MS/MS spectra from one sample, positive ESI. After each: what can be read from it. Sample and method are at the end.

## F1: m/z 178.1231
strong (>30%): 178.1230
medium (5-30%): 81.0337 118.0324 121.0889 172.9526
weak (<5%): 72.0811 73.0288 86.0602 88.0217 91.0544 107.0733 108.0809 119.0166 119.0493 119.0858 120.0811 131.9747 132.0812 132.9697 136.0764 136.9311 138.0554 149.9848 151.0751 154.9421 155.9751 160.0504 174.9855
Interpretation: Tentative composition C11H16NO+. Eluted at 29 s.

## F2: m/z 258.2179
strong (>30%): 114.0916 [C6H12NO+] 258.2179 [C13H28N3O2+ (precursor)]
medium (5-30%): 83.0606 [C4H7N2+] 84.0446 [C4H6NO+] 84.0809 [C5H10N+] 86.0966 [C5H12N+] 100.0758 [C5H10NO+] 115.0949 128.1073 [C7H14NO+] 157.1337 [C8H17N2O+] 185.1038 197.1292 242.1499 243.1343
weak (<5%): 213.0985
Interpretation: Ion C13H28N3O2+, likely [M+H]+ of C13H27N3O2; structure open. Eluted at 29 s.

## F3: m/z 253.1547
strong (>30%): 72.0811 [C4H10N+] 149.0600 [C9H9O2+] 236.0670 236.1283 [C13H18NO3+] 253.1548 [C13H21N2O3+ (precursor)]
medium (5-30%): 60.0813 [C3H10N+] 70.0655 [C4H8N+] 84.0809 [C5H10N+] 87.0442 [C4H7O2+] 110.0716 113.9639 120.0812 [C8H10N+] 123.0443 [C7H7O2+] 125.0602 [C7H9O2+] 126.0554 [C6H8NO2+] 130.0867 [C6H12NO2+] 136.0762 [C8H10NO+] 153.0548 [C8H9O3+] 165.0548 [C9H9O3+] 190.0617 192.1026 [C11H14NO2+] 195.0659 195.1134 [C10H15N2O2+] 235.1181 236.0500 236.0919 237.1333 238.1192
Interpretation: [M+H]+ of C13H20N2O3; best candidate, uncertain: N-(4-aminobutyl)-3-(3,4-dihydroxyphenyl)propanimidic acid, NCCCCNC(=O)CCc1ccc(O)c(O)c1. Likely class: Phenols. Eluted at 29 s.
Chance of each structure for C13H20N2O3 [M+H]+: N-(4-aminobutyl)-3-(3,4-dihydroxyphenyl)propanimidic acid, NCCCCNC(=O)CCc1ccc(O)c(O)c1 70%; not listed 30%

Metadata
Species: Homo sapiens
Instrument: Q Exactive
Preparation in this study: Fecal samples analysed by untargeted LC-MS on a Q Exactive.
Clinical group: inflammatory bowel disease
Material: feces
Data set: IBD Stool Samples Metabolomics
